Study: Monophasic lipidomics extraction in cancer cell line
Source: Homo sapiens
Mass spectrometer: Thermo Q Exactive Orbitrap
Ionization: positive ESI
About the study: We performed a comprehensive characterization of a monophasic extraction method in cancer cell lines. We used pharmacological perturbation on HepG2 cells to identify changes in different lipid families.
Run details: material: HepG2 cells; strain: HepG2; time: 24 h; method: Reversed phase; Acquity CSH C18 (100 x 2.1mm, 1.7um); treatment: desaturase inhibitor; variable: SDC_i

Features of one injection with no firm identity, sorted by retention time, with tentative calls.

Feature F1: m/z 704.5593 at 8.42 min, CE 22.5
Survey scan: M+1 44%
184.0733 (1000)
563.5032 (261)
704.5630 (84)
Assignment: [M+H]+ of PC O-31:1, C39H78NO7P. A better scan would help confirm this. Confidence 0.92.
Fragment ions: 704.5630 precursor; 563.5032 C36H67O4+ (loss of C3H12NO3P); 184.0733 C5H15NO4P+

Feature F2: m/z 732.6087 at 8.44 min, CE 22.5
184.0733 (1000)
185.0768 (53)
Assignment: The ion is C41H84N2O6P+. Likely class: Sphingolipids. The selected precursor is its M+1 isotope peak. Confidence 0.98. The spectrum may be mixed.

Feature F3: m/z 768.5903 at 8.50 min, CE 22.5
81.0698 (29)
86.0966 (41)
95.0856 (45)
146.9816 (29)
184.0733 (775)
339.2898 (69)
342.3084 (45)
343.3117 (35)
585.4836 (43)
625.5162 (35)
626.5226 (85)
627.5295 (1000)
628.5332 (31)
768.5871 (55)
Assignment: C44H83NO7P+; most likely C44H82NO7P as [M+H]+. No structure assigned. Likely class: Glycerophospholipids. A better scan would help confirm this. Confidence 0.85. The spectrum may be mixed.
Fragment ions: 768.5871 precursor; 339.2898 C21H39O3+; 184.0733 C5H15NO4P+; 95.0856 C7H11+; 86.0966 C5H12N+

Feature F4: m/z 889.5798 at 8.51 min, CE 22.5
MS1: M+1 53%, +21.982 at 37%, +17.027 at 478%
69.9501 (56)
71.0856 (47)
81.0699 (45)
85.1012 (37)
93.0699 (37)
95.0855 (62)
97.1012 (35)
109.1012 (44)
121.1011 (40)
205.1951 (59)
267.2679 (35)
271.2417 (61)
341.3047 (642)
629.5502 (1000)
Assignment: Tentatively the lipid PI 38:3 (C47H85O13P, [M+H]+). Confidence 0.52.
Fragment ions: 629.5502 C41H73O4+; 341.3047 C21H41O3+; 271.2417 C20H31+; 205.1951 C15H25+; 121.1011 C9H13+; 109.1012 C8H13+; 95.0855 C7H11+; 81.0699 C6H9+; 71.0856 C5H11+

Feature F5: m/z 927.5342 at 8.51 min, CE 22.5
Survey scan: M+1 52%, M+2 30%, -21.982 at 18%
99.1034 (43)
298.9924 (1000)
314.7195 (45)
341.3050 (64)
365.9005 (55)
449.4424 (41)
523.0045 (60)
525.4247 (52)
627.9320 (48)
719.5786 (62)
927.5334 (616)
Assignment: Likely the lipid PI 38:3 (C47H85O13P, [M+K]+). Another ion of the same compound would help confirm this. Confidence 0.87.
Fragment ions: 927.5334 precursor; 719.5786 C44H79O7+; 341.3050 C21H41O3+; 298.9924 C6H13KO9P+

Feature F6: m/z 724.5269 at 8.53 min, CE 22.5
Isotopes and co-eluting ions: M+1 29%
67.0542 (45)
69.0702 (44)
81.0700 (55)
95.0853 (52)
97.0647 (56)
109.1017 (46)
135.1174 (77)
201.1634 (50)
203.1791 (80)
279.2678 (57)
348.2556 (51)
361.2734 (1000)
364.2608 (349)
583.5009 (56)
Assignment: Tentatively the lipid PE O-36:5 (C41H74NO7P, [M+H]+). Confidence 0.53.
Fragment ions: 364.2608 C18H39NO4P+; 361.2734 C23H37O3+; 279.2678 C19H35O+; 203.1791 C15H23+; 201.1634 C15H21+; 135.1174 C10H15+; 109.1017 C8H13+; 97.0647 C6H9O+; 95.0853 C7H11+; 81.0700 C6H9+; 69.0702 C5H9+; 67.0542 C5H7+

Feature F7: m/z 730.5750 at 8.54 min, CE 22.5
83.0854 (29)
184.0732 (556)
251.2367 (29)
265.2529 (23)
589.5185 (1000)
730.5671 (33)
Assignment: Tentative composition C41H81NO7P+. The spectrum may be mixed.
Fragment ions: 730.5671 precursor; 589.5185 C38H69O4+ (loss of C3H12NO3P); 184.0732 C5H15NO4P+

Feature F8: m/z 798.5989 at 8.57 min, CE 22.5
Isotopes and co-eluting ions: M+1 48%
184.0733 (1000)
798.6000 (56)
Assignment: C45H85NO8P+; most likely C45H84NO8P as [M+H]+. No structure assigned. Likely class: Glycerophospholipids. Confidence 0.86.
Fragment ions: 798.6000 precursor; 184.0733 C5H15NO4P+

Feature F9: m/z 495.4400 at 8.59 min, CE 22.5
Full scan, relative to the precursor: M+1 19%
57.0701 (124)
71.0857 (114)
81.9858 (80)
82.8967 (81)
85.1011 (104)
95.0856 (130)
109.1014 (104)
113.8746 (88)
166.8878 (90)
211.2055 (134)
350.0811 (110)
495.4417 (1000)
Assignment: Tentative composition C31H59O4+. Confidence 0.82.
Fragment ions: 495.4417 precursor; 211.2055 C14H27O+; 109.1014 C8H13+; 95.0856 C7H11+; 85.1011 C6H13+; 71.0857 C5H11+; 57.0701 C4H9+

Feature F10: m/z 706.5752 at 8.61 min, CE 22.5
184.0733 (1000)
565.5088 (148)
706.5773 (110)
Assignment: Likely the lipid PC O-31:0 (C39H80NO7P, [M+H]+). Confidence 0.81. The spectrum may be mixed.
Fragment ions: 706.5773 precursor; 184.0733 C5H15NO4P+

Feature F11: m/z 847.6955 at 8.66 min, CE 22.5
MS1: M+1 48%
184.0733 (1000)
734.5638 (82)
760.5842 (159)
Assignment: Likely the lipid PC 39:1 (C47H92NO8P, [M+NH4]+). A better scan would help confirm this. Confidence 0.75.
Fragment ions: 760.5842 C42H83NO8P+ (loss of C5H13N); 184.0733 C5H15NO4P+

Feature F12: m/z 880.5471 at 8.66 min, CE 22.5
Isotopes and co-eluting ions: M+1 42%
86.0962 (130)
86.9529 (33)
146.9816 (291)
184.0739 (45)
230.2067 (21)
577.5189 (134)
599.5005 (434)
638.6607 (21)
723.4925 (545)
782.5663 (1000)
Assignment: Losses from the precursor: H3PO4 to 782.5663. Low-mass fragments fit 86.0962 C5H12N+.

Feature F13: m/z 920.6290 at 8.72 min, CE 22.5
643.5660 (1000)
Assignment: Tentatively the lipid PI 39:3 (C48H87O13P, [M+NH4]+). Confidence 0.68.
Fragment ions: 643.5660 C42H75O4+

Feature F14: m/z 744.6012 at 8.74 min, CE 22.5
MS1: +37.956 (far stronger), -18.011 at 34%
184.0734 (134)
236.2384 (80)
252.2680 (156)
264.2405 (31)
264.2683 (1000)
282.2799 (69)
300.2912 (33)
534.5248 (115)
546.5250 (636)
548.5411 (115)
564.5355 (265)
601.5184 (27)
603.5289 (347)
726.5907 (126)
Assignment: Tentatively the lipid HexCer 36:1;O3 (C42H81NO9, [M+H]+). Confidence 0.52.
Fragment ions: 726.5907 C42H80NO8+ (loss of H2O); 564.5355 C36H70NO3+ (loss of C6H12O6); 548.5411 C36H70NO2+ (loss of C6H12O7); 546.5250 C36H68NO2+ (loss of C6H14O7); 534.5248 C35H68NO2+; 282.2799 C18H36NO+; 264.2683 C18H34N+; 252.2680 C17H34N+; 236.2384 C16H30N+; 184.0734 C9H12O4+•

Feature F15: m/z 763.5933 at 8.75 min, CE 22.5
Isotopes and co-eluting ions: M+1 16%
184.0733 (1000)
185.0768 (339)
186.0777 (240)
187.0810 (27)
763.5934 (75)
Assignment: Tentative composition C41H84N2O8P+. Confidence 0.68.
Fragment ions: 763.5934 precursor; 186.0777 C11H10N2O+•; 184.0733 C5H15NO4P+

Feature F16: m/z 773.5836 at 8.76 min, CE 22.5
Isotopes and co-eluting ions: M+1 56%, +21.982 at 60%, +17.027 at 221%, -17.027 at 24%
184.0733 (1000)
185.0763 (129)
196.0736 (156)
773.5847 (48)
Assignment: [M+H]+ of C43H82NO8P; a weak lead is PE-NMe2(18:1(11Z)/18:1(11Z)), CCCCCCC=CCCCCCCCCCC(=O)OCC(COP(=O)(O)OCCN(C)C)OC(=O)CCCCCCCCCC=CCCCCCC or something close to it. Likely class: Glycerophospholipids. The selected precursor is its M+1 isotope peak. Confidence 0.51.

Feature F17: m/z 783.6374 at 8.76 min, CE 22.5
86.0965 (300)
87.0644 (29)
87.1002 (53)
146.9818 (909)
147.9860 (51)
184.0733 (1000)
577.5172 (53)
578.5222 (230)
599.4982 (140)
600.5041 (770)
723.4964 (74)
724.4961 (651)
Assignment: Tentative composition C45H88N2O6P+. This spectrum alone may not be enough to confirm it. The spectrum may be mixed.

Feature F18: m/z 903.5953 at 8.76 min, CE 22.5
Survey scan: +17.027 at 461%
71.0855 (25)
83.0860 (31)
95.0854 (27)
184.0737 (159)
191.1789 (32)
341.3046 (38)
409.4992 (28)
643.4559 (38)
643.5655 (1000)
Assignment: Likely the lipid PI 39:3 (C48H87O13P, [M+H]+). A better scan would help confirm this. Confidence 0.86.
Fragment ions: 643.5655 C42H75O4+; 184.0737 C9H12O4+•

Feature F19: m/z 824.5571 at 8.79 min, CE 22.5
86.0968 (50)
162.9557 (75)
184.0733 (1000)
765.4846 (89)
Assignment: Likely the lipid PC 36:2 (C44H84NO8P, [M+K]+). Another ion of the same compound would help confirm this. Confidence 0.88. The spectrum may be mixed.
Fragment ions: 765.4846 C41H75KO8P+ (loss of C3H9N); 162.9557 C2H5KO4P+; 86.0968 C5H12N+

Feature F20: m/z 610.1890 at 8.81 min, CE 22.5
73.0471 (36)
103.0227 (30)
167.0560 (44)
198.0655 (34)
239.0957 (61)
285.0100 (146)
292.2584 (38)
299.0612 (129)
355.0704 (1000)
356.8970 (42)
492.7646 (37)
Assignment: Likely siloxane background ion. Confidence 0.95.

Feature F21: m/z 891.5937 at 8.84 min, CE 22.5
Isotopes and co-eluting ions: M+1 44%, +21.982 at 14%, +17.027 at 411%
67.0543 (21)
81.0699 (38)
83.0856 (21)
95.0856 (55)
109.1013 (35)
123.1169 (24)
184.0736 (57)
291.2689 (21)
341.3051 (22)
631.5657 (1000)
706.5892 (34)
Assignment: Tentatively the lipid PI 38:2 (C47H87O13P, [M+H]+). Confidence 0.62.
Fragment ions: 631.5657 C41H75O4+; 95.0856 C7H11+

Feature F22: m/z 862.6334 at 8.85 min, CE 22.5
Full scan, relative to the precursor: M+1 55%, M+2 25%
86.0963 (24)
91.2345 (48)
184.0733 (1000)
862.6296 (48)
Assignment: C50H89NO8P+; most likely C50H88NO8P as [M+H]+. No structure assigned. Confidence 0.92.
Fragment ions: 862.6296 precursor; 184.0733 C5H15NO4P+

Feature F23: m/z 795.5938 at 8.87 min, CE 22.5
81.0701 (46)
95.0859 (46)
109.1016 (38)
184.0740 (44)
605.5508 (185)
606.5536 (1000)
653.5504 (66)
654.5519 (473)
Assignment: The ion is C42H85NO10P+. The selected precursor is its M+1 isotope peak. The spectrum may be mixed.

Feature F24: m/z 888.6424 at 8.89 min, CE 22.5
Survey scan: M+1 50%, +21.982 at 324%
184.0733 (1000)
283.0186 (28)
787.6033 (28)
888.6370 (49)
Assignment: Tentative composition C52H91NO8P+. A better scan would help confirm this. Confidence 0.70.
Fragment ions: 888.6370 precursor; 184.0733 C5H15NO4P+

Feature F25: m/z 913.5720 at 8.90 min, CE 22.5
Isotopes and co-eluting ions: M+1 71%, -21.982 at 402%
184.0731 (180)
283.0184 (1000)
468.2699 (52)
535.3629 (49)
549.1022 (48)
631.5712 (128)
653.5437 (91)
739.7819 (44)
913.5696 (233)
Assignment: Tentatively the lipid PI 38:2 (C47H87O13P, [M+Na]+). Another ion of the same compound would help confirm this. Confidence 0.60.
Fragment ions: 913.5696 precursor; 283.0184 C6H13NaO9P+; 184.0731 C9H12O4+•

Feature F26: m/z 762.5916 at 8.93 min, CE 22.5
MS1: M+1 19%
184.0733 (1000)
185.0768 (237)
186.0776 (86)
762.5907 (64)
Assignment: Likely the lipid PC 34:1 (C42H82NO8P, [M+H]+). The selected precursor is its M+2 isotope peak. Confidence 0.83.

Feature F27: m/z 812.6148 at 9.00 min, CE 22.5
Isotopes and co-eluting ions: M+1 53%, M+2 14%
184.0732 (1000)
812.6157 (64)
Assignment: C46H87NO8P+; most likely C46H86NO8P as [M+H]+. No structure assigned. Likely class: Glycerophospholipids. Confidence 0.89.
Fragment ions: 812.6157 precursor; 184.0732 C5H15NO4P+

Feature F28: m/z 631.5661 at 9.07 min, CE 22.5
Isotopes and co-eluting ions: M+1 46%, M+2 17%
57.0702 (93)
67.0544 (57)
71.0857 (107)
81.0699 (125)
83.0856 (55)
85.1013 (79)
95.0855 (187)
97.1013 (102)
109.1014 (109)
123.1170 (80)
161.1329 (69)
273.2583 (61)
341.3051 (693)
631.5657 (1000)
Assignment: C41H75O4+; most likely C41H76O5 as [M+H-H2O]+. No structure assigned. Likely class: Glycerolipids. A better scan would help confirm this. Confidence 0.88.
Fragment ions: 631.5657 precursor; 341.3051 C21H41O3+; 273.2583 C20H33+; 161.1329 C12H17+; 123.1170 C9H15+; 109.1014 C8H13+; 97.1013 C7H13+; 95.0855 C7H11+; 85.1013 C6H13+; 83.0856 C6H11+; 81.0699 C6H9+; 71.0857 C5H11+; 67.0544 C5H7+; 57.0702 C4H9+

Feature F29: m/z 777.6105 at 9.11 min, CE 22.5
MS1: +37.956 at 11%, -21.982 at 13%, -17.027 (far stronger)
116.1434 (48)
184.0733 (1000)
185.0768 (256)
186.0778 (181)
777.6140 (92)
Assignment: Tentatively the lipid PC 34:1 (C42H82NO8P, [M+NH4]+). Another ion of the same compound would help confirm this. Confidence 0.51.
Fragment ions: 777.6140 precursor; 184.0733 C5H15NO4P+; 116.1434 C7H18N+
